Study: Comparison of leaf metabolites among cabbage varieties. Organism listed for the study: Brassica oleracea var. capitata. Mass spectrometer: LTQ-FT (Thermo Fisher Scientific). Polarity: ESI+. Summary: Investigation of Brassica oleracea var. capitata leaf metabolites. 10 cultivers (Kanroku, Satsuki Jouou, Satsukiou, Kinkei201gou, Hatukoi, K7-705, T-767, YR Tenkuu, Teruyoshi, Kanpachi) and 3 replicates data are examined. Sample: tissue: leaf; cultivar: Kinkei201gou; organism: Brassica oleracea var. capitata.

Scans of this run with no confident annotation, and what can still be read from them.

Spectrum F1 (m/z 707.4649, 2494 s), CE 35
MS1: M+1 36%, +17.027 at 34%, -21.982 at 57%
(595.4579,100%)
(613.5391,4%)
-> Ion formula probably C38H69NaO8P+. Another ion of the same compound would help confirm this.

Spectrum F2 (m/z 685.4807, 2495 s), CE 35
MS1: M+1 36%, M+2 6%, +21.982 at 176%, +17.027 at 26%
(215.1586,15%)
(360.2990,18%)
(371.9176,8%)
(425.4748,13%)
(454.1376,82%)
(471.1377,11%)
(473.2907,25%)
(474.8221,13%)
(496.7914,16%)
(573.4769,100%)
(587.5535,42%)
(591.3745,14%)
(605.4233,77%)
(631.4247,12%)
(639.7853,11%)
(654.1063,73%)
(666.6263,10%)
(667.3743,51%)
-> Ion formula probably C38H70O8P+. This scan alone may not settle the call. Much of the strong signal is not assigned to this ion.

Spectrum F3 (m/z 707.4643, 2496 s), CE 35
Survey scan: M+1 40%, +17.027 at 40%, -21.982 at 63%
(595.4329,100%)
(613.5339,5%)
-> Tentatively the lipid PA 35:3 (C38H69O8P, [M+Na]+). Another ion of the same compound would help confirm this.

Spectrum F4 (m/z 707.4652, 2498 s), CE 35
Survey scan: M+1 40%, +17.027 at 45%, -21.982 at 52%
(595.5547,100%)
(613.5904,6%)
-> Ion formula probably C38H69NaO8P+. Another ion of the same compound would help confirm this. Much of the strong signal is not assigned to this ion.

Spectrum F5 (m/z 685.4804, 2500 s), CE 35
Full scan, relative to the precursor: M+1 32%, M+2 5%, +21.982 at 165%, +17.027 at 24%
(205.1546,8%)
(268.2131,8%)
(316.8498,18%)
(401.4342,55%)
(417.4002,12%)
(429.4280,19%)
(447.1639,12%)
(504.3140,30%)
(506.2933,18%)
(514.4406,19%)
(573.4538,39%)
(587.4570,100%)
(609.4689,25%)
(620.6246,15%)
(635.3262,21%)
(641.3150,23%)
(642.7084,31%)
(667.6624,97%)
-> Ion formula probably C38H70O8P+. This scan alone may not settle the call. Much of the strong signal is not assigned to this ion.

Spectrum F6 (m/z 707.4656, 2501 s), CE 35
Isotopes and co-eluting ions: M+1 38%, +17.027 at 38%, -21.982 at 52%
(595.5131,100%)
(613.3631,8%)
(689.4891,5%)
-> Ion formula probably C38H69NaO8P+. Another ion of the same compound would help confirm this. Much of the strong signal is not assigned to this ion.

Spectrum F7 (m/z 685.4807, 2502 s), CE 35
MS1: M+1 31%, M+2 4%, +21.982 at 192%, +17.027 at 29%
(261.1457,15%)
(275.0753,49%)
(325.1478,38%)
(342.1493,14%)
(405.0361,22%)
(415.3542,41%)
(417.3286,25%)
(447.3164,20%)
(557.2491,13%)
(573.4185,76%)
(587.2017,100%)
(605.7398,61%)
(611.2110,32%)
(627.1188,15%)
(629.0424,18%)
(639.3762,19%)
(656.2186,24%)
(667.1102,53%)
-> Ion formula probably C38H70O8P+. This scan alone may not settle the call. Much of the strong signal is not assigned to this ion.

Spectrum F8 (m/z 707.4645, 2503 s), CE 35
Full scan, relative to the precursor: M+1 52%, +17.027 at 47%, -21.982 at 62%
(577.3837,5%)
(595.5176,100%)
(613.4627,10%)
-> Ion formula probably C38H69NaO8P+. Another ion of the same compound would help confirm this. Much of the strong signal is not assigned to this ion.

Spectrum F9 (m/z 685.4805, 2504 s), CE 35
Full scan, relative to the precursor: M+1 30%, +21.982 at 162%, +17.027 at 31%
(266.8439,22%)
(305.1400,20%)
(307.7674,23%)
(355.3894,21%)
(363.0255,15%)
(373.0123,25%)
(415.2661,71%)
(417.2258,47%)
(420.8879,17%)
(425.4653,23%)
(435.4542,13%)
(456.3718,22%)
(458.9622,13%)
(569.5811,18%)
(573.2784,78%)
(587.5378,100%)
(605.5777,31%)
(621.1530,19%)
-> Ion formula probably C38H70O8P+. This scan alone may not settle the call. Much of the strong signal is not assigned to this ion.

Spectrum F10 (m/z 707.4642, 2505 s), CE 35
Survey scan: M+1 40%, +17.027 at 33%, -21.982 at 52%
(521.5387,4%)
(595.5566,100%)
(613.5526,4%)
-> Ion formula probably C38H69NaO8P+. Another ion of the same compound would help confirm this. Much of the strong signal is not assigned to this ion.

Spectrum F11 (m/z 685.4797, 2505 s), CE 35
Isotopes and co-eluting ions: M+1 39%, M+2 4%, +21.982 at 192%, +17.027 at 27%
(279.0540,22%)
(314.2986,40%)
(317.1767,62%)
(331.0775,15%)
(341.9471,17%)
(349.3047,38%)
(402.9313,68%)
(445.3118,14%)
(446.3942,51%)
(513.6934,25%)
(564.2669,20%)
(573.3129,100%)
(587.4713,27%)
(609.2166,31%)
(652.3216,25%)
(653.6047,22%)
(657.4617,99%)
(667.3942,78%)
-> Ion formula probably C38H70O8P+. This scan alone may not settle the call. Much of the strong signal is not assigned to this ion.

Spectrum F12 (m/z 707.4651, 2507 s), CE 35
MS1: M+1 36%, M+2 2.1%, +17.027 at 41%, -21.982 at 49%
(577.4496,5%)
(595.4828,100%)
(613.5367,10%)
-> Ion formula probably C38H69NaO8P+. Another ion of the same compound would help confirm this.

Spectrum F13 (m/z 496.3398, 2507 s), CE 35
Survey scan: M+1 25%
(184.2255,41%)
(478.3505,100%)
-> Ion formula probably C24H51NO7P+. This scan alone may not settle the call. Much of the strong signal is not assigned to this ion.

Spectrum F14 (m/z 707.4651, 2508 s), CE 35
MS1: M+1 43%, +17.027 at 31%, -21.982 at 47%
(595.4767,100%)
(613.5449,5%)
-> Ion formula probably C38H69NaO8P+. Another ion of the same compound would help confirm this.

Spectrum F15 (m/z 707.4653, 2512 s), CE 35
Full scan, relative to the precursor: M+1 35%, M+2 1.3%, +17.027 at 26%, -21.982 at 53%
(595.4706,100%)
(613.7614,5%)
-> Ion formula probably C38H69NaO8P+. Another ion of the same compound would help confirm this.

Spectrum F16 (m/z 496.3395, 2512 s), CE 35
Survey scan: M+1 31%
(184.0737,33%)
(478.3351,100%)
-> Ion formula probably C24H51NO7P+.

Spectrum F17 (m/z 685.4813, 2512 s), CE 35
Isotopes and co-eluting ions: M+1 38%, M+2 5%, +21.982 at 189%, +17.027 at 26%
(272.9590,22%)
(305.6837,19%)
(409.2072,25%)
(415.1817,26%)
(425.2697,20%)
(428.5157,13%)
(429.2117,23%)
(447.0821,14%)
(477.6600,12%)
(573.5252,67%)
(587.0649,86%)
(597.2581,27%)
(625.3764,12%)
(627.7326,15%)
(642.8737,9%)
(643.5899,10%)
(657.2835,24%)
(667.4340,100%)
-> Ion formula probably C38H70O8P+. This scan alone may not settle the call. Much of the strong signal is not assigned to this ion.

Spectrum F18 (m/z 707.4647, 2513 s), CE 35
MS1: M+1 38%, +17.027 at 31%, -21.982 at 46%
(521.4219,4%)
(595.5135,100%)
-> Ion formula probably C38H69NaO8P+. Another ion of the same compound would help confirm this. Much of the strong signal is not assigned to this ion.

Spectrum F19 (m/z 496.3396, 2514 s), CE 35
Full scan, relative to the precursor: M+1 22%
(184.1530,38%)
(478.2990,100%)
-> Ion formula probably C24H51NO7P+. This scan alone may not settle the call. Much of the strong signal is not assigned to this ion.

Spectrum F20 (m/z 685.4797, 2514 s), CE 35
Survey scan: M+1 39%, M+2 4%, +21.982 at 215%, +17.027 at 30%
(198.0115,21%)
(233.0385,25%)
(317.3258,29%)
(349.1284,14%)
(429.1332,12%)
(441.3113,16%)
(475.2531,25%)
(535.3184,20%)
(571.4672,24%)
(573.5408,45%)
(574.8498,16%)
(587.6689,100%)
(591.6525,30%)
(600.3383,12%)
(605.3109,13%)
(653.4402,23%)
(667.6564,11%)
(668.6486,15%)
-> Ion formula probably C38H70O8P+. This scan alone may not settle the call. Much of the strong signal is not assigned to this ion.

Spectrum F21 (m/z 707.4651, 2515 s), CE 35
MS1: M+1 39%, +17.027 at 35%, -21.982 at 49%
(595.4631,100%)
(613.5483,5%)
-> Tentatively the lipid PA 35:3 (C38H69O8P, [M+Na]+). Another ion of the same compound would help confirm this.

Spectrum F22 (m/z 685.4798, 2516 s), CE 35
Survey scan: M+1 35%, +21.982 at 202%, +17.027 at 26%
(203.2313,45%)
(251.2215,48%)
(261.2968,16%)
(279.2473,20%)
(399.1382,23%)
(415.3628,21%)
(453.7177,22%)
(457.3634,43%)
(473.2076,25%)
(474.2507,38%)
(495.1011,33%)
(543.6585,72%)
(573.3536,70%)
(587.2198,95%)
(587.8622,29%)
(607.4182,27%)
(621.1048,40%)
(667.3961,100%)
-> Ion formula probably C38H70O8P+. This scan alone may not settle the call. Much of the strong signal is not assigned to this ion.

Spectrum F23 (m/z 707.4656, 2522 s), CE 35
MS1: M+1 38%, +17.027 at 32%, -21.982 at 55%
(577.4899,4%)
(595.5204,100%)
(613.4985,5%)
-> Ion formula probably C38H69NaO8P+. Another ion of the same compound would help confirm this. Much of the strong signal is not assigned to this ion.

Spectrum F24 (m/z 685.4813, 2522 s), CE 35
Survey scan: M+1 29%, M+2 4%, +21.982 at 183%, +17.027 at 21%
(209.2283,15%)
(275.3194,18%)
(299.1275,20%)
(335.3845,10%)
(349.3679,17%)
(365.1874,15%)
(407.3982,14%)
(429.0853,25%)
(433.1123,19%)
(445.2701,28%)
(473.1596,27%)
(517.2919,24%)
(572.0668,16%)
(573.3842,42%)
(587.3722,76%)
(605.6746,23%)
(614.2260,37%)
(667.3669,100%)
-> Ion formula probably C38H70O8P+. This scan alone may not settle the call. Much of the strong signal is not assigned to this ion.

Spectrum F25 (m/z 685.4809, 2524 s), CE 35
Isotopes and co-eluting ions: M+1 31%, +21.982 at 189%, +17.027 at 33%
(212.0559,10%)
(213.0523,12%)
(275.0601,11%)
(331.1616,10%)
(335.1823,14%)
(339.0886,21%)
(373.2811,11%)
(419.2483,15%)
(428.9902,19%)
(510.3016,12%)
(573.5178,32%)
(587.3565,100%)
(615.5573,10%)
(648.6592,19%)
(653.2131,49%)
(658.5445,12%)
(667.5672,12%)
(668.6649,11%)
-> Ion formula probably C38H70O8P+. This scan alone may not settle the call. Much of the strong signal is not assigned to this ion.
